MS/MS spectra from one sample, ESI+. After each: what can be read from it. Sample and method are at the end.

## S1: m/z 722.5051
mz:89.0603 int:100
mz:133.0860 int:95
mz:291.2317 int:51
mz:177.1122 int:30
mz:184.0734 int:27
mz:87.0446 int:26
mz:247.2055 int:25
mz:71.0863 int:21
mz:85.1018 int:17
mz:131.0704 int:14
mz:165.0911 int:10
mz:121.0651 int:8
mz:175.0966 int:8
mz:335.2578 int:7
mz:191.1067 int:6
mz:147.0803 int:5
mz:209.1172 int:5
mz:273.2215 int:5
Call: [M+NH4]+ of C37H68O12; a weak lead is CCCCCCCCCc1ccc(OCCOCCOCCOCCOCCOCCOCCOCCOCCOCCOCCO)cc1 or something close to it. Likely class: Phenol ethers. Confidence 0.52. RT = 2979 s.
Fragment ions: 335.2578 C21H35O3+; 291.2317 C19H31O2+; 273.2215 C19H29O+; 247.2055 C17H27O+; 209.1172 C12H17O3+; 191.1067 C12H15O2+; 184.0734 C9H12O4+•; 177.1122 C8H17O4+; 175.0966 C8H15O4+; 165.0911 C10H13O2+; 147.0803 C10H11O+; 133.0860 C6H13O3+; 131.0704 C6H11O3+; 121.0651 C8H9O+; 89.0603 C4H9O2+; 87.0446 C4H7O2+; 85.1018 C6H13+; 71.0863 C5H11+
Candidates for C37H68O12 [M+NH4]+, with the chance of each: CCCCCCCCCc1ccc(OCCOCCOCCOCCOCCOCCOCCOCCOCCOCCOCCO)cc1: 0.37; CCCCCCC(C)(C)c1ccc(OCCOCCOCCOCCOCCOCCOCCOCCOCCOCCOCCO)cc1: 0.11; CCC(C)CCC(CC)c1ccc(OCCOCCOCCOCCOCCOCCOCCOCCOCCOCCOCCO)cc1: 0.06; something else: 0.46

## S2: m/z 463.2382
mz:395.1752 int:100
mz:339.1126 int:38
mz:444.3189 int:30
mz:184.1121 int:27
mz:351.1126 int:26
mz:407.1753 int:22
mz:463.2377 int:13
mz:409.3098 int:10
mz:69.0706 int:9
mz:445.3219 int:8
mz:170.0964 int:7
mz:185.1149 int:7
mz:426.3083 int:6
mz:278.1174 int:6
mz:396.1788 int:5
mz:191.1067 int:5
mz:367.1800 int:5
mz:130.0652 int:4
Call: Losses from the precursor: C4H8 to 407.1753, C5H8 to 395.1752. Fragments with one fitting formula: 170.0964 C12H12N+, 69.0706 C5H9+. RT = 2993 s

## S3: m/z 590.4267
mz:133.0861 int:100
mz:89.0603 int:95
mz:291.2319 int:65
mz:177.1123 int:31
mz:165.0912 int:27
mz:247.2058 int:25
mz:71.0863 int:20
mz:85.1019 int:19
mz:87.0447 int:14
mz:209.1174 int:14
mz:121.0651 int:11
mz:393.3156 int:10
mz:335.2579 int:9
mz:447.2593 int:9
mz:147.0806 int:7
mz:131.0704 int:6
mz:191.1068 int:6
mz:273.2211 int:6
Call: [M+NH4]+ of C31H56O9; a weak lead is CCCCCCCCCc1ccc(OCCOCCOCCOCCOCCOCCOCCOCCO)cc1 or something close to it. Likely class: Phenol ethers. Confidence 0.52. RT = 3023 s.
Fragment ions: 447.2593 C22H39O9+; 291.2319 C19H31O2+; 273.2211 C19H29O+; 247.2058 C17H27O+; 209.1174 C12H17O3+; 191.1068 C12H15O2+; 165.0912 C10H13O2+; 147.0806 C10H11O+; 131.0704 C6H11O3+; 121.0651 C8H9O+; 87.0447 C4H7O2+; 85.1019 C6H13+; 71.0863 C5H11+
Candidates for C31H56O9 [M+NH4]+, with the chance of each: CCCCCCCCCc1ccc(OCCOCCOCCOCCOCCOCCOCCOCCO)cc1: 0.30; CCCCCCC(C)(C)c1ccc(OCCOCCOCCOCCOCCOCCOCCOCCO)cc1: 0.20; something else: 0.50

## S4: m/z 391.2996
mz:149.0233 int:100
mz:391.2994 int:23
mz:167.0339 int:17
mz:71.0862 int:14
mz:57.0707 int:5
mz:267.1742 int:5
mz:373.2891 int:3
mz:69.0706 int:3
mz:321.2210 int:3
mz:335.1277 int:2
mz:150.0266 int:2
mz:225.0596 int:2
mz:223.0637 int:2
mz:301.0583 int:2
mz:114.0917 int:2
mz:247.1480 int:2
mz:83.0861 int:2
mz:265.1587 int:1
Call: Best ion formula, uncertain: C28H39O+. This ion alone may not settle the call. Some main peaks are unassigned, so the spectrum may be mixed. RT = 2988 s

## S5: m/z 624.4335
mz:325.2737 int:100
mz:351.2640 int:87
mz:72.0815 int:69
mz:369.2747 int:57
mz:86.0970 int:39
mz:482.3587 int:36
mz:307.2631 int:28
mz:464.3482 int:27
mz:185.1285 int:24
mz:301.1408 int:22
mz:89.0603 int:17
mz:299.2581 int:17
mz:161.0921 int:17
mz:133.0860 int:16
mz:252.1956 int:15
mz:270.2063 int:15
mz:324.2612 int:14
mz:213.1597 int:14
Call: [M+H]+ of C32H57N5O7; a weak lead is emericellamide F, CCCCCCCCC(C)C1CC(=O)NCC(=O)NC(C(C)C)C(=O)NC(CC(C)C)C(=O)NC(C)C(=O)NC(C)C(=O)O1 or something close to it. Likely class: Peptidomimetics. Confidence 0.51. RT = 3000 s.
Fragment ions: 482.3587 C26H48N3O5+; 464.3482 C26H46N3O4+; 324.2612 C13H34N5O4+; 301.1408 C13H21N2O6+; 299.2581 C18H35O3+; 270.2063 C15H28NO3+; 213.1597 C11H21N2O2+; 185.1285 C9H17N2O2+; 161.0921 C6H13N2O3+; 86.0970 C5H12N+; 72.0815 C4H10N+
Candidates for C32H57N5O7 [M+H]+, with the chance of each: emericellamide F, CCCCCCCCC(C)C1CC(=O)NCC(=O)NC(C(C)C)C(=O)NC(CC(C)C)C(=O)NC(C)C(=O)NC(C)C(=O)O1: 0.24; emericellamide E, CCCCCCCCCC1OC(=O)C(C)NC(=O)C(C)NC(=O)C(CC(C)C)NC(=O)C(C(C)C)NC(=O)CNC(=O)C1C: 0.11; something else: 0.65

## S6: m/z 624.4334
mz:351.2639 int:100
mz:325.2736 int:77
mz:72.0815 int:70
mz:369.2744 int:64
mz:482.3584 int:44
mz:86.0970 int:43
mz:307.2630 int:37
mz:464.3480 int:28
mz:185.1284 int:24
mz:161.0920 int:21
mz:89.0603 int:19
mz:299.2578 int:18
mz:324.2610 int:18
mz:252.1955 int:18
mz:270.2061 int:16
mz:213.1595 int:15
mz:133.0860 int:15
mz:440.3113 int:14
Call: [M+H]+ of C32H57N5O7; a weak lead is emericellamide F, CCCCCCCCC(C)C1CC(=O)NCC(=O)NC(C(C)C)C(=O)NC(CC(C)C)C(=O)NC(C)C(=O)NC(C)C(=O)O1 or something close to it. Likely class: Peptidomimetics. Confidence 0.51. RT = 2967 s.
Fragment ions: 464.3480 C26H46N3O4+; 440.3113 C23H42N3O5+; 324.2610 C13H34N5O4+; 213.1595 C11H21N2O2+; 185.1284 C9H17N2O2+; 161.0920 C6H13N2O3+; 86.0970 C5H12N+; 72.0815 C4H10N+
Candidates for C32H57N5O7 [M+H]+, with the chance of each: emericellamide F, CCCCCCCCC(C)C1CC(=O)NCC(=O)NC(C(C)C)C(=O)NC(CC(C)C)C(=O)NC(C)C(=O)NC(C)C(=O)O1: 0.24; emericellamide E, CCCCCCCCCC1OC(=O)C(C)NC(=O)C(C)NC(=O)C(CC(C)C)NC(=O)C(C(C)C)NC(=O)CNC(=O)C1C: 0.11; something else: 0.65

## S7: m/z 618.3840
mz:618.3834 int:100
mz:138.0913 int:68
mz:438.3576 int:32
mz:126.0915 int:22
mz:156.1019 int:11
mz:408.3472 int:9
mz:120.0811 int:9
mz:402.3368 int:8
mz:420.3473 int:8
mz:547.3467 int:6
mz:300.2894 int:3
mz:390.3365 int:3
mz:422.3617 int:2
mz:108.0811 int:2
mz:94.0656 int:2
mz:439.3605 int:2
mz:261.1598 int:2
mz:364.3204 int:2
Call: Fragments with one fitting formula: 126.0915 C7H12NO+, 120.0811 C8H10N+. RT = 2968 s

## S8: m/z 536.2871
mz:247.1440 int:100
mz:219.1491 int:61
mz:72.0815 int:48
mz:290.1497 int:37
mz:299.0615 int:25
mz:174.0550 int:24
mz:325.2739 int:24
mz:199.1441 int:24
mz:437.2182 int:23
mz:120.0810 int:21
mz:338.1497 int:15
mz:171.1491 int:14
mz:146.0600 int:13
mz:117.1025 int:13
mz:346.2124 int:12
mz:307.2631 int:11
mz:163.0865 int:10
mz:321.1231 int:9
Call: C29H38N5O5+; most likely C29H37N5O5 as [M+H]+. No structure assigned. Confidence 0.79. RT = 2986 s.
Fragment ions: 437.2182 C24H29N4O4+ (C5H9NO lost); 346.2124 C19H28N3O3+; 338.1497 C19H20N3O3+; 290.1497 C15H20N3O3+; 247.1440 C14H19N2O2+; 219.1491 C13H19N2O+; 199.1441 C10H19N2O2+; 174.0550 C10H8NO2+; 171.1491 C9H19N2O+; 163.0865 C9H11N2O+; 146.0600 C9H8NO+; 120.0810 C8H10N+; 117.1025 C5H13N2O+; 72.0815 C4H10N+

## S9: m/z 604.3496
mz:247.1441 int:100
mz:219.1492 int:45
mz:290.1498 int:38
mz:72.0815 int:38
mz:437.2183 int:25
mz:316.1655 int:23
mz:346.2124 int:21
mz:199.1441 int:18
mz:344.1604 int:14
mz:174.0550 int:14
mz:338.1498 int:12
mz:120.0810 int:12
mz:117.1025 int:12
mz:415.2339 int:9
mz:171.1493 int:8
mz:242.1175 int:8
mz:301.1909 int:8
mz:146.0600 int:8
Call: [M+H]+ of C34H45N5O5; a weak lead is Nidulanin A, C=CC(C)(C)Nc1ccccc1C(=O)CC1NC(=O)C(C(C)C)NC(=O)C(C(C)C)NC(=O)C(Cc2ccccc2)NC1=O or something close to it. Likely class: Carboxylic acids and derivatives. Confidence 0.51. RT = 3010 s.
Fragment ions: 437.2183 C24H29N4O4+; 415.2339 C22H31N4O4+; 346.2124 C19H28N3O3+; 344.1604 C18H22N3O4+; 338.1498 C19H20N3O3+; 316.1655 C17H22N3O3+; 290.1498 C15H20N3O3+; 247.1441 C14H19N2O2+; 242.1175 C15H16NO2+; 219.1492 C13H19N2O+; 199.1441 C10H19N2O2+; 174.0550 C10H8NO2+; 171.1493 C9H19N2O+; 146.0600 C9H8NO+; 120.0810 C8H10N+; 117.1025 C5H13N2O+; 72.0815 C4H10N+
Candidates for C34H45N5O5 [M+H]+, with the chance of each: Nidulanin A, C=CC(C)(C)Nc1ccccc1C(=O)CC1NC(=O)C(C(C)C)NC(=O)C(C(C)C)NC(=O)C(Cc2ccccc2)NC1=O: 0.39; C=CC(C)(C)Nc1ccccc1C(=O)CC1NC(=O)C(Cc2ccccc2)NC(=O)C(C(C)C)NC(=O)C(C(C)C)NC1=O: 0.16; something else: 0.45

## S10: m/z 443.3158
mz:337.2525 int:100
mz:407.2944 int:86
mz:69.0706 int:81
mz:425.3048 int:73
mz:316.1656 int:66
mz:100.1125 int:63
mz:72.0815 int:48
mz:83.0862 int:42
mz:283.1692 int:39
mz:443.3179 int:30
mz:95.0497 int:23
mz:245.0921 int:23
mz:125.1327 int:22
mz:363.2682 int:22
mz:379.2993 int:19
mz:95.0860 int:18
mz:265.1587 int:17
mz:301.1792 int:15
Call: C28H43O4+; most likely C28H42O4 as [M+H]+. No structure assigned. Confidence 0.86. RT = 2982 s.
Fragment ions: 443.3179 C28H43O4+ (precursor); 425.3048 C28H41O3+ (H2O lost); 407.2944 C28H39O2+ (2 H2O lost); 379.2993 C27H39O+ (CH2O2 + H2O lost); 363.2682 C26H35O+ (C2H8O3 lost); 337.2525 C24H33O+; 283.1692 C19H23O2+; 125.1327 C9H17+; 95.0860 C7H11+; 95.0497 C6H7O+; 83.0862 C6H11+; 69.0706 C5H9+
Candidates, with the chance of each: CC(C)C(C)C=CC(C)C1CC2OC23C2=CC(=O)C4(O)CC(O)CCC4(C)C2CCC13C as [M+H]+: 0.15; CC(C)C(C)C=CC(C)C1CCC2(O)C3=CC(=O)C4(O)CC(O)CCC4(C)C3(O)CCC12C as [M+H-H2O]+: 0.05; something else: 0.80

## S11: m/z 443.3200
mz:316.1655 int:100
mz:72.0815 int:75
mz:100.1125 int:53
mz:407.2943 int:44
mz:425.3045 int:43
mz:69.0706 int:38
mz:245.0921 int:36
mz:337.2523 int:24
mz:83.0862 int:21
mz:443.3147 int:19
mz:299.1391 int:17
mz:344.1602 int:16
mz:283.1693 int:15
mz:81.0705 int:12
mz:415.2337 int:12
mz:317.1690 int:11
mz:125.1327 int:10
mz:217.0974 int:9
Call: Fragments with one fitting formula: 125.1327 C9H17+, 100.1125 C6H14N+, 83.0862 C6H11+, 81.0705 C6H9+, 72.0815 C4H10N+, 69.0706 C5H9+. RT = 2966 s

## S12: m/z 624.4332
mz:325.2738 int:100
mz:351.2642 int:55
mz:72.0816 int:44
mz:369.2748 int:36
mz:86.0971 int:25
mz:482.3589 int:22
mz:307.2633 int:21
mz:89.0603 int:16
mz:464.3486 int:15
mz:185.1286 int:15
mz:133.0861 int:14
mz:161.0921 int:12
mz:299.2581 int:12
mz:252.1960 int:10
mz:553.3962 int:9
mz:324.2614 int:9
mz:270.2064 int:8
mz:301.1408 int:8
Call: [M+H]+ of C32H57N5O7; a weak lead is emericellamide F, CCCCCCCCC(C)C1CC(=O)NCC(=O)NC(C(C)C)C(=O)NC(CC(C)C)C(=O)NC(C)C(=O)NC(C)C(=O)O1 or something close to it. Likely class: Peptidomimetics. Confidence 0.50. RT = 3017 s.
Fragment ions: 553.3962 C29H53N4O6+ (C3H5NO lost); 482.3589 C26H48N3O5+; 464.3486 C26H46N3O4+; 325.2738 C20H37O3+; 324.2614 C13H34N5O4+; 307.2633 C20H35O2+; 301.1408 C13H21N2O6+; 299.2581 C18H35O3+; 270.2064 C15H28NO3+; 252.1960 C15H26NO2+; 185.1286 C9H17N2O2+; 161.0921 C6H13N2O3+; 86.0971 C5H12N+; 72.0816 C4H10N+
Candidates for C32H57N5O7 [M+H]+, with the chance of each: emericellamide F, CCCCCCCCC(C)C1CC(=O)NCC(=O)NC(C(C)C)C(=O)NC(CC(C)C)C(=O)NC(C)C(=O)NC(C)C(=O)O1: 0.24; emericellamide E, CCCCCCCCCC1OC(=O)C(C)NC(=O)C(C)NC(=O)C(CC(C)C)NC(=O)C(C(C)C)NC(=O)CNC(=O)C1C: 0.11; something else: 0.65

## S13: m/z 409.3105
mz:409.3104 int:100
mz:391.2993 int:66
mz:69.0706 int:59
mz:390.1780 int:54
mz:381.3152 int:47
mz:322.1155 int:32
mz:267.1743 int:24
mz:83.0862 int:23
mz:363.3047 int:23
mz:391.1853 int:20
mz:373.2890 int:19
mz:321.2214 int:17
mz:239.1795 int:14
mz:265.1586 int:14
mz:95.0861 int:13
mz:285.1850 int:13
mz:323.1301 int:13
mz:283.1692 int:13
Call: Best ion formula, uncertain: C28H41O2+. Confidence 0.65. RT = 3021 s.
Fragment ions: 409.3104 C28H41O2+ (precursor); 391.2993 C28H39O+ (H2O lost); 381.3152 C27H41O+ (CO lost); 373.2890 C28H37+ (2 H2O lost); 363.3047 C27H39+ (CH2O2 lost); 321.2214 C23H29O+ (C5H12O lost); 285.1850 C19H25O2+; 283.1692 C19H23O2+; 267.1743 C19H23O+; 265.1586 C19H21O+; 239.1795 C18H23+; 95.0861 C7H11+; 83.0862 C6H11+; 69.0706 C5H9+

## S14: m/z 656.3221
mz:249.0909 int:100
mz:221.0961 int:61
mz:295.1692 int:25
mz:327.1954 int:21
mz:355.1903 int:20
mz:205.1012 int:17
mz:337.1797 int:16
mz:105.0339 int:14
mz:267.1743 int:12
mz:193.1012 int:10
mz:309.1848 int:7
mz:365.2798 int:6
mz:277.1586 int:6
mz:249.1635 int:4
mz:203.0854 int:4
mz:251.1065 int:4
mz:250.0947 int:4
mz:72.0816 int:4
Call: Candidate ion formulas, none certain: C39H46NO8+ (97% of fragment height). RT = 2966 s

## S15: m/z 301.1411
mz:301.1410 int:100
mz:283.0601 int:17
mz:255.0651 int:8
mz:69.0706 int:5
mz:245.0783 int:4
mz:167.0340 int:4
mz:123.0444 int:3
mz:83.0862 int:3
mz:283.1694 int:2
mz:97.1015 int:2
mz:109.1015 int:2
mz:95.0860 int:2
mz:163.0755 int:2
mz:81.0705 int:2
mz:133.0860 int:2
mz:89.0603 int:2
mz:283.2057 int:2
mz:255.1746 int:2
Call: C16H22NaO4+; most likely C16H22O4 as [M+Na]+. No structure assigned. This scan alone may not settle the call. Confidence 0.83. RT = 3003 s.
Fragment ions: 301.1410 C16H22NaO4+ (precursor); 245.0783 C12H14NaO4+ (C4H8 lost); 167.0340 C8H7O4+; 163.0755 C10H11O2+; 123.0444 C7H7O2+; 109.1015 C8H13+; 97.1015 C7H13+; 95.0860 C7H11+; 83.0862 C6H11+; 81.0705 C6H9+; 69.0706 C5H9+

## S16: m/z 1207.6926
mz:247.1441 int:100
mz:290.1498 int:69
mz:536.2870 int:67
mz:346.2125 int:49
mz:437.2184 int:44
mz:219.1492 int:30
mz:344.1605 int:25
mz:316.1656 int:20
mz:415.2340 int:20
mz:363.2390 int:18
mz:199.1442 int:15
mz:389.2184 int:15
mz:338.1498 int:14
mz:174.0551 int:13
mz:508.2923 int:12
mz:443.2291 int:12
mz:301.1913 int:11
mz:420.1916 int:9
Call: Best ion formula, uncertain: C68H91N10O10+. Confidence 0.83. RT = 2975 s.
Fragment ions: 316.1656 C17H22N3O3+; 301.1913 C18H25N2O2+; 290.1498 C15H20N3O3+; 247.1441 C14H19N2O2+; 219.1492 C13H19N2O+; 199.1442 C10H19N2O2+; 174.0551 C10H8NO2+
Candidates for C34H45N5O5 [2M+H]+, with the chance of each: Nidulanin A, C=CC(C)(C)Nc1ccccc1C(=O)CC1NC(=O)C(C(C)C)NC(=O)C(C(C)C)NC(=O)C(Cc2ccccc2)NC1=O: 0.30; something else: 0.70

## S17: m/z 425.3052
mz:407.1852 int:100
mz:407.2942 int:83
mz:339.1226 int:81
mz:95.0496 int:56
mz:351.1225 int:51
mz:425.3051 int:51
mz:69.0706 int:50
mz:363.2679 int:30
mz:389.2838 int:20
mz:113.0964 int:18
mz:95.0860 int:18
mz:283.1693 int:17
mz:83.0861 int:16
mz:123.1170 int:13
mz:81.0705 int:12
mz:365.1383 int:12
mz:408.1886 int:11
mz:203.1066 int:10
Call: Best ion formula, uncertain: C28H41O3+. Confidence 0.85. RT = 2976 s.
Fragment ions: 425.3051 C28H41O3+ (precursor); 407.2942 C28H39O2+ (H2O lost); 389.2838 C28H37O+ (2 H2O lost); 363.2679 C26H35O+ (C2H6O2 lost); 283.1693 C19H23O2+; 203.1066 C13H15O2+; 123.1170 C9H15+; 113.0964 C7H13O+; 95.0860 C7H11+; 95.0496 C6H7O+; 83.0861 C6H11+; 81.0705 C6H9+; 69.0706 C5H9+

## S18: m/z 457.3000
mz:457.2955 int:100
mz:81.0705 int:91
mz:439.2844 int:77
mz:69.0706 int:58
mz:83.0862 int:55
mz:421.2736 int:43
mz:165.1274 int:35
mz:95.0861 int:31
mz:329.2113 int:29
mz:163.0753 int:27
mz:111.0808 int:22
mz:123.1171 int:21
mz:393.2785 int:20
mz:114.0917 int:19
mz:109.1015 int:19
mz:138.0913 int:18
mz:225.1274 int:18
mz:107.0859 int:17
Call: Fragments with one fitting formula: 123.1171 C9H15+, 114.0917 C6H12NO+, 111.0808 C7H11O+, 109.1015 C8H13+, 107.0859 C8H11+, 95.0861 C7H11+, 83.0862 C6H11+, 81.0705 C6H9+, 69.0706 C5H9+. RT = 3002 s

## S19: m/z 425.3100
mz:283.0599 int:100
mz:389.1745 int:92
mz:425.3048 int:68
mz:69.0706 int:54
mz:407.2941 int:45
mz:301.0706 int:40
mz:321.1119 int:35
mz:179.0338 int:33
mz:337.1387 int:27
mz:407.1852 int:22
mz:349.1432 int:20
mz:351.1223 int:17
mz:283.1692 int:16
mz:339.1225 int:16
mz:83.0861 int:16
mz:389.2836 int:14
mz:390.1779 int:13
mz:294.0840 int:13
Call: Fragments with one fitting formula: 83.0861 C6H11+, 69.0706 C5H9+. RT = 3012 s

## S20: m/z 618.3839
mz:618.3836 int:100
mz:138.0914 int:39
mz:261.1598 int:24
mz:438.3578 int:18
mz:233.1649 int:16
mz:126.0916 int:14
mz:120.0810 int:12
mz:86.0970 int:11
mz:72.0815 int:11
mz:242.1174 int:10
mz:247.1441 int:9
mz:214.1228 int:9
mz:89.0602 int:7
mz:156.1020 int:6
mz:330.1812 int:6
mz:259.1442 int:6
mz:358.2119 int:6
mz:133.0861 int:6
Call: Fragments with one fitting formula: 133.0861 C6H13O3+, 126.0916 C7H12NO+, 120.0810 C8H10N+, 89.0602 C4H9O2+, 86.0970 C5H12N+, 72.0815 C4H10N+. RT = 3002 s

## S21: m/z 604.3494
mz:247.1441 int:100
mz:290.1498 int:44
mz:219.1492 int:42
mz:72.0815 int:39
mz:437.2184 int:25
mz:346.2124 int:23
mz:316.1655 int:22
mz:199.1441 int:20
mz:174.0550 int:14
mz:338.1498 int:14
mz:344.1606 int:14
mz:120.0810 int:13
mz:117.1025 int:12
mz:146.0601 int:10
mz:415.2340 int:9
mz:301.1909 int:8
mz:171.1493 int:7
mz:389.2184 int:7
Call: [M+H]+ of C34H45N5O5; a weak lead is Nidulanin A, C=CC(C)(C)Nc1ccccc1C(=O)CC1NC(=O)C(C(C)C)NC(=O)C(C(C)C)NC(=O)C(Cc2ccccc2)NC1=O or something close to it. Likely class: Carboxylic acids and derivatives. Confidence 0.51. RT = 2962 s.
Fragment ions: 437.2184 C24H29N4O4+; 415.2340 C22H31N4O4+; 389.2184 C20H29N4O4+; 346.2124 C19H28N3O3+; 344.1606 C18H22N3O4+; 338.1498 C19H20N3O3+; 316.1655 C17H22N3O3+; 290.1498 C15H20N3O3+; 247.1441 C14H19N2O2+; 219.1492 C13H19N2O+; 199.1441 C10H19N2O2+; 174.0550 C10H8NO2+; 171.1493 C9H19N2O+; 146.0601 C9H8NO+; 120.0810 C8H10N+; 117.1025 C5H13N2O+; 72.0815 C4H10N+
Candidates for C34H45N5O5 [M+H]+, with the chance of each: Nidulanin A, C=CC(C)(C)Nc1ccccc1C(=O)CC1NC(=O)C(C(C)C)NC(=O)C(C(C)C)NC(=O)C(Cc2ccccc2)NC1=O: 0.39; C=CC(C)(C)Nc1ccccc1C(=O)CC1NC(=O)C(Cc2ccccc2)NC(=O)C(C(C)C)NC(=O)C(C(C)C)NC1=O: 0.16; something else: 0.45

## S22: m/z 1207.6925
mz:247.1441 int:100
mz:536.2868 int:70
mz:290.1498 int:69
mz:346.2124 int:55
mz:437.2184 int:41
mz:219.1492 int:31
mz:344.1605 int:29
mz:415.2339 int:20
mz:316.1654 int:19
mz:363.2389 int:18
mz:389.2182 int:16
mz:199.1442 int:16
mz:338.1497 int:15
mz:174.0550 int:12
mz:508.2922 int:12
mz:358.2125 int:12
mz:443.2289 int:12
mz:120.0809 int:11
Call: Best ion formula, uncertain: C68H91N10O10+. Confidence 0.83. RT = 2957 s.
Fragment ions: 247.1441 C14H19N2O2+; 219.1492 C13H19N2O+; 199.1442 C10H19N2O2+; 174.0550 C10H8NO2+; 120.0809 C8H10N+
Candidates for C34H45N5O5 [2M+H]+, with the chance of each: Nidulanin A, C=CC(C)(C)Nc1ccccc1C(=O)CC1NC(=O)C(C(C)C)NC(=O)C(C(C)C)NC(=O)C(Cc2ccccc2)NC1=O: 0.30; something else: 0.70

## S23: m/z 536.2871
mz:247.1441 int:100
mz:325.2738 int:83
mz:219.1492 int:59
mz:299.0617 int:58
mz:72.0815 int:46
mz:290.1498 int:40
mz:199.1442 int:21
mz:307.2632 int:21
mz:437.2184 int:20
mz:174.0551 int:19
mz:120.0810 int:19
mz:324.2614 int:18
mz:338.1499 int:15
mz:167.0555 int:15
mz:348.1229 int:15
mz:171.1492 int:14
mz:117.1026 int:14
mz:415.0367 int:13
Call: C29H38N5O5+; most likely C29H37N5O5 as [M+H]+. No structure assigned. Confidence 0.78. RT = 3021 s.
Fragment ions: 437.2184 C24H29N4O4+ (C5H9NO lost); 338.1499 C19H20N3O3+; 290.1498 C15H20N3O3+; 247.1441 C14H19N2O2+; 219.1492 C13H19N2O+; 199.1442 C10H19N2O2+; 174.0551 C10H8NO2+; 171.1492 C9H19N2O+; 120.0810 C8H10N+; 117.1026 C5H13N2O+; 72.0815 C4H10N+

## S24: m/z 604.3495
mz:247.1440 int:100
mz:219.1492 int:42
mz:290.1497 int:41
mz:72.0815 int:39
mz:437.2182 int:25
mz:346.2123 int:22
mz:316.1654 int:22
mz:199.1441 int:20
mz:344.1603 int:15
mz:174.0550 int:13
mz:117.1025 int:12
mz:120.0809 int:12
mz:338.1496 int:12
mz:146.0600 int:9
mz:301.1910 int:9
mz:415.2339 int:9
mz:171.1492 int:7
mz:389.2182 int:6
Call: [M+H]+ of C34H45N5O5; a weak lead is Nidulanin A, C=CC(C)(C)Nc1ccccc1C(=O)CC1NC(=O)C(C(C)C)NC(=O)C(C(C)C)NC(=O)C(Cc2ccccc2)NC1=O or something close to it. Likely class: Carboxylic acids and derivatives. Confidence 0.51. RT = 2994 s.
Fragment ions: 437.2182 C24H29N4O4+; 415.2339 C22H31N4O4+; 389.2182 C20H29N4O4+; 346.2123 C19H28N3O3+; 344.1603 C18H22N3O4+; 338.1496 C19H20N3O3+; 316.1654 C17H22N3O3+; 301.1910 C18H25N2O2+; 290.1497 C15H20N3O3+; 247.1440 C14H19N2O2+; 219.1492 C13H19N2O+; 199.1441 C10H19N2O2+; 174.0550 C10H8NO2+; 171.1492 C9H19N2O+; 146.0600 C9H8NO+; 120.0809 C8H10N+; 117.1025 C5H13N2O+; 72.0815 C4H10N+
Candidates for C34H45N5O5 [M+H]+, with the chance of each: Nidulanin A, C=CC(C)(C)Nc1ccccc1C(=O)CC1NC(=O)C(C(C)C)NC(=O)C(C(C)C)NC(=O)C(Cc2ccccc2)NC1=O: 0.39; C=CC(C)(C)Nc1ccccc1C(=O)CC1NC(=O)C(Cc2ccccc2)NC(=O)C(C(C)C)NC(=O)C(C(C)C)NC1=O: 0.16; something else: 0.45

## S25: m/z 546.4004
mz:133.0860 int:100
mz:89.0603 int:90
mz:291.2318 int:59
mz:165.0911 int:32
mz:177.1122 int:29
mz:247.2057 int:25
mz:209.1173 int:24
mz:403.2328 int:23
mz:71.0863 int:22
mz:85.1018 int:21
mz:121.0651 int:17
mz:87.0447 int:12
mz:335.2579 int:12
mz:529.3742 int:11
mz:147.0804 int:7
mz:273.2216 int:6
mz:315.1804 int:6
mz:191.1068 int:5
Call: [M+NH4]+ of C29H52O8; a weak lead is CCCCCCCCCc1ccc(OCCOCCOCCOCCOCCOCCOCCO)cc1 or something close to it. Likely class: Benzene and substituted derivatives. Confidence 0.52. RT = 3022 s.
Fragment ions: 529.3742 C29H53O8+ (NH3 lost); 403.2328 C20H35O8+; 315.1804 C16H27O6+; 291.2318 C19H31O2+; 273.2216 C19H29O+; 247.2057 C17H27O+; 209.1173 C12H17O3+; 191.1068 C12H15O2+; 165.0911 C10H13O2+; 147.0804 C10H11O+; 121.0651 C8H9O+; 87.0447 C4H7O2+; 85.1018 C6H13+; 71.0863 C5H11+
Candidates for C29H52O8 [M+NH4]+, with the chance of each: CCCCCCCCCc1ccc(OCCOCCOCCOCCOCCOCCOCCO)cc1: 0.22; CCCCCCC(C)(C)c1ccc(OCCOCCOCCOCCOCCOCCOCCO)cc1: 0.18; something else: 0.60

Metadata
Sample origin: Aspergillus nidulans
Instrument: Q Exactive
Preparation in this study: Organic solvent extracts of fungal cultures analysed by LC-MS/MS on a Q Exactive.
Study design: Aspergillus nidulans wild type is compared with a strain in which the histone deacetylase RpdA is knocked down, to see how HDAC loss changes the secondary metabolome. Three biological replicates of each strain were extracted with organic solvent.
This injection: strain: FGSC A4; extract: organic solvent extract; genotype: wild type
Project: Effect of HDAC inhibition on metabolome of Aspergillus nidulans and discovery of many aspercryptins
